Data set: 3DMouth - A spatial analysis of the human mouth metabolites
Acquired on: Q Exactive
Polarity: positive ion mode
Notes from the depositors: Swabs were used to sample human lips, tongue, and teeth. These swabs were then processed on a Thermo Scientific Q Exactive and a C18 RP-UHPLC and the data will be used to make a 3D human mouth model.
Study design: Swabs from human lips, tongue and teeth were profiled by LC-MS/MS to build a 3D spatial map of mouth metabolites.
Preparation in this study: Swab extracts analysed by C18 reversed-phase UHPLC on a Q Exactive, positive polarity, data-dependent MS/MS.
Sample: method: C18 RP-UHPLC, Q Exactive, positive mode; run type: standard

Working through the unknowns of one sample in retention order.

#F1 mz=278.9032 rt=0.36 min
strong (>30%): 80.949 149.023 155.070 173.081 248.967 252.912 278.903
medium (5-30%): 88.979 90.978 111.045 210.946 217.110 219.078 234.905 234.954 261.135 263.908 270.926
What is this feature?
Likely inorganic or metal-containing ion. (p = 0.80)

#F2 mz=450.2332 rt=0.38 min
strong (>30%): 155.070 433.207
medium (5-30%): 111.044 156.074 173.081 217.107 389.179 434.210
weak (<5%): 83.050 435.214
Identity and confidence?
[M+NH4]+ of C20H32O10, probably 1,4,7,14,17,20-hexaoxacyclohexacosane-8,13,21,26-tetrone, O=C1CCCCC(=O)OCCOCCOC(=O)CCCCC(=O)OCCOCCO1. (p = 0.74).
Peak assignments: 433.207: C20H33O10+ (loss of NH3); 389.179: C18H29O9+ (loss of C2H7NO); 217.107: C10H17O5+; 173.081: C8H13O4+; 111.044: C6H7O2+; 83.050: C5H7O+
Structure candidates for C20H32O10 [M+NH4]+, most likely first: 1,4,7,14,17,20-hexaoxacyclohexacosane-8,13,21,26-tetrone, O=C1CCCCC(=O)OCCOCCOC(=O)CCCCC(=O)OCCOCCO1: 0.74; something else: 0.26

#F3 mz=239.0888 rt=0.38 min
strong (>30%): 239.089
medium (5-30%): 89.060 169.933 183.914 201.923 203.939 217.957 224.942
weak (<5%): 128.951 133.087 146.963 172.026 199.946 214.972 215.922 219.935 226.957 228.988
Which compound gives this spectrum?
Composition C10H16NaO5+; not identified further. Another ion of the same compound would help confirm this.

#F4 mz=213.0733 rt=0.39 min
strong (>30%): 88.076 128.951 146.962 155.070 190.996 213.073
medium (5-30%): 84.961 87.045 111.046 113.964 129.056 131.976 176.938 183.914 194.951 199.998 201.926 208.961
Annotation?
Tentative composition C8H14NaO5+. Another ion of the same compound would help confirm this. Some main peaks are unassigned, so the spectrum may be mixed.

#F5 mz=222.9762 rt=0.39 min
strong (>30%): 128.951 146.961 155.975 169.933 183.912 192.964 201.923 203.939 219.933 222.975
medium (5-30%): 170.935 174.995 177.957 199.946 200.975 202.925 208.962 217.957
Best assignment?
Likely inorganic or metal-containing ion. (p = 0.80)

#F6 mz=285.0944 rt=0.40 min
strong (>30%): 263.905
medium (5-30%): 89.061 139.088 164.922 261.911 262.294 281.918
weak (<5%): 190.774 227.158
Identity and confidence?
Tentative composition C11H18NaO7+. Another ion of the same compound would help confirm this.

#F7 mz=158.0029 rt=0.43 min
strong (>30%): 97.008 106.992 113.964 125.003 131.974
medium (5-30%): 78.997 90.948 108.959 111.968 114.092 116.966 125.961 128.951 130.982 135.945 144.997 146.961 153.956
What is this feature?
Likely inorganic or metal-containing ion. (p = 0.80)

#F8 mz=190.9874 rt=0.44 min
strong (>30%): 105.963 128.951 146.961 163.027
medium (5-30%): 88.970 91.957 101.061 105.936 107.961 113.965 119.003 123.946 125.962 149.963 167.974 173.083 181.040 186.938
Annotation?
Likely inorganic or metal-containing ion. (p = 0.80)

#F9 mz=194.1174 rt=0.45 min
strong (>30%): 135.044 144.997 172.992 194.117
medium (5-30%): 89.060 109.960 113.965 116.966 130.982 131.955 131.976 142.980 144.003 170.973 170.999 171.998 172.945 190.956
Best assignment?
Tentative composition C11H16NO2+. Some main peaks are unassigned, so the spectrum may be mixed.

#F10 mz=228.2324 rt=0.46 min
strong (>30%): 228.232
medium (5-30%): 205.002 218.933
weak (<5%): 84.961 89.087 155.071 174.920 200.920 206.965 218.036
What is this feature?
Tentative composition C14H30NO+. This scan alone may not settle the call.

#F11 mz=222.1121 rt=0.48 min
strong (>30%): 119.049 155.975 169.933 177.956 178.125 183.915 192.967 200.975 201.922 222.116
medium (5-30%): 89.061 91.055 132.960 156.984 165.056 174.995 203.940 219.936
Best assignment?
Tentative composition C12H16NO3+. This scan alone may not settle the call. Some main peaks are unassigned, so the spectrum may be mixed.

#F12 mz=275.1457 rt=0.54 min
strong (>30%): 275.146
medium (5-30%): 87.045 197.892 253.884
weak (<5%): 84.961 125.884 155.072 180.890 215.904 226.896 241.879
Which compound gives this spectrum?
Likely inorganic or metal-containing ion. (p = 0.80)

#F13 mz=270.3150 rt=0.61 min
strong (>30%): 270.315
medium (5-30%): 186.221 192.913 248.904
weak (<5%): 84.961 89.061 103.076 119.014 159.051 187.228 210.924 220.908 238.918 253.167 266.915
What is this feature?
Tentative composition C18H40N+.

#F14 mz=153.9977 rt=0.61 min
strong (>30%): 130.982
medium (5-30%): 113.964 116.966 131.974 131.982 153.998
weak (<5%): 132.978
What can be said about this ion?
Likely inorganic or metal-containing ion. (p = 0.80)

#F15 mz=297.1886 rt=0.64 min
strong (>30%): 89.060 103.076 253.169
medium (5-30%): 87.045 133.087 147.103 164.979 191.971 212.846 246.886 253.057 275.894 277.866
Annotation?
Tentatively hexaethylene glycol monomethyl ether, COCCOCCOCCOCCOCCOCCO (C13H28O7, [M+H]+). Likely class: Organooxygen compounds. This scan alone may not settle the call. (p = 0.67).
Peak assignments: 253.169: C11H25O6+ (loss of C2H4O); 147.103: C7H15O3+; 133.087: C6H13O3+; 103.076: C5H11O2+; 89.060: C4H9O2+; 87.045: C4H7O2+
Structure candidates for C13H28O7 [M+H]+, most likely first: hexaethylene glycol monomethyl ether, COCCOCCOCCOCCOCCOCCO: 0.67; something else: 0.33

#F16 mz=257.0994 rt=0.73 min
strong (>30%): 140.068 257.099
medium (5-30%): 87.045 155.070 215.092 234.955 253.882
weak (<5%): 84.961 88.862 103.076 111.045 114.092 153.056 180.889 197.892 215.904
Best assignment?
Composition C10H18NaO6+; not identified further. Another ion of the same compound would help confirm this.

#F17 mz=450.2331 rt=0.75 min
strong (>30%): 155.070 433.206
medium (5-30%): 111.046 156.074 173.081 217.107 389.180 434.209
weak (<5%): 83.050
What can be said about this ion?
[M+NH4]+ of C20H32O10, probably 1,4,7,14,17,20-hexaoxacyclohexacosane-8,13,21,26-tetrone, O=C1CCCCC(=O)OCCOCCOC(=O)CCCCC(=O)OCCOCCO1. (p = 0.74).
Peak assignments: 433.206: C20H33O10+ (loss of NH3); 389.180: C18H29O9+ (loss of C2H7NO); 217.107: C10H17O5+; 173.081: C8H13O4+; 111.046: C6H7O2+; 83.050: C5H7O+
Structure candidates for C20H32O10 [M+NH4]+, most likely first: 1,4,7,14,17,20-hexaoxacyclohexacosane-8,13,21,26-tetrone, O=C1CCCCC(=O)OCCOCCOC(=O)CCCCC(=O)OCCOCCO1: 0.74; something else: 0.26

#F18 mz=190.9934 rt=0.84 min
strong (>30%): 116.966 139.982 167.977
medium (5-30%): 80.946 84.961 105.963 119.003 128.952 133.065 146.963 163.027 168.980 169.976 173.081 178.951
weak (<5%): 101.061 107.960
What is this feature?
Likely inorganic or metal-containing ion. (p = 0.80)

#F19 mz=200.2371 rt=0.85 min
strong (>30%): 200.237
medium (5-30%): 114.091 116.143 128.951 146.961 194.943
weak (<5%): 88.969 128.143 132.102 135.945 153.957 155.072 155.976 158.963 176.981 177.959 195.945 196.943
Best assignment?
Tentative composition C13H30N+. This scan alone may not settle the call.

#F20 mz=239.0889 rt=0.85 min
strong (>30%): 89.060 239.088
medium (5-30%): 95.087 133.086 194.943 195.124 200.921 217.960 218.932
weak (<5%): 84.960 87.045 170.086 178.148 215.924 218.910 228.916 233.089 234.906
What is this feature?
Tentatively Lactone G (AA-DEG), O=C1CCCCC(=O)OCCOCCO1 (C10H16O5, [M+Na]+). Another ion of the same compound would help confirm this. (p = 0.58).
Peak assignments: 239.088: C10H16NaO5+ precursor; 133.086: C6H13O3+; 95.087: C7H11+; 89.060: C4H9O2+; 87.045: C4H7O2+

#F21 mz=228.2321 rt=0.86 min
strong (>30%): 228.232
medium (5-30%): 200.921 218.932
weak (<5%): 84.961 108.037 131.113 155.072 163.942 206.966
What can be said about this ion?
Likely inorganic or metal-containing ion. (p = 0.80)

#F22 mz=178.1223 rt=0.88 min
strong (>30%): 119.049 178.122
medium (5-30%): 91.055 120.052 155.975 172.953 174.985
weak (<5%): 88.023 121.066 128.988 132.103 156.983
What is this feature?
Composition C11H16NO+; not identified further. This scan alone may not settle the call. (p = 0.98).
Peak assignments: 178.122: C11H16NO+ precursor; 121.066: C8H9O+ (loss of C3H7N); 119.049: C8H7O+ (loss of C3H9N); 91.055: C7H7+ (loss of C4H9NO)

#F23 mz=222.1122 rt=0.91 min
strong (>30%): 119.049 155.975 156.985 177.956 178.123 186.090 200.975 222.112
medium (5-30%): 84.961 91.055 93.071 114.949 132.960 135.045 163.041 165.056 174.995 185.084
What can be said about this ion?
Composition C12H16NO3+; not identified further. This scan alone may not settle the call. Some main peaks are unassigned, so the spectrum may be mixed.

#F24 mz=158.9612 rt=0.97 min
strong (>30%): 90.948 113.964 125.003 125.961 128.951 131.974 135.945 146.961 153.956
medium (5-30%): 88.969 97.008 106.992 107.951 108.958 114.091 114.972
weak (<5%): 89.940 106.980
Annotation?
Likely inorganic or metal-containing ion. (p = 0.80)

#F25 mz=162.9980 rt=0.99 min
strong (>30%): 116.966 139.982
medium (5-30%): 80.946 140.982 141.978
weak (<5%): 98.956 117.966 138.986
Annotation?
Likely inorganic or metal-containing ion. (p = 0.80)
